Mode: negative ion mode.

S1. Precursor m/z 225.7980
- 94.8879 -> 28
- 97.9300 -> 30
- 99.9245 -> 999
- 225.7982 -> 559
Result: Likely inorganic or metal-containing ion. This scan alone may not settle the call. Confidence 0.78. Eluted at 42 s. Energy setting: 25.

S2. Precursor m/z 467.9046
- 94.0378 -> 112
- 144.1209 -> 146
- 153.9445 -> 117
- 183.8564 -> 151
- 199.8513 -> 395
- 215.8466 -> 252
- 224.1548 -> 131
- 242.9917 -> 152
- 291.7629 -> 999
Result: Likely inorganic or metal-containing ion. Confidence 0.80. Eluted at 42 s. Energy setting: 25.

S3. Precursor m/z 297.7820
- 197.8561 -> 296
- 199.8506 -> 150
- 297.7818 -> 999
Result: Likely inorganic or metal-containing ion. This scan alone may not settle the call. Confidence 0.78. Eluted at 42 s. Energy setting: 25.

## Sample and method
Organism or sample type: Homo sapiens
Mass spectrometer: Thermo Q Exactive Orbitrap
This injection: a blank or control run
Medium: DMEM with 10% fetal bovine serum
Method: negative ion mode
Material: renal cancer cells
Genotype: control shRNA (shNC)
Strain: RCC4
Extract: methanol-chloroform lipid extraction
Project: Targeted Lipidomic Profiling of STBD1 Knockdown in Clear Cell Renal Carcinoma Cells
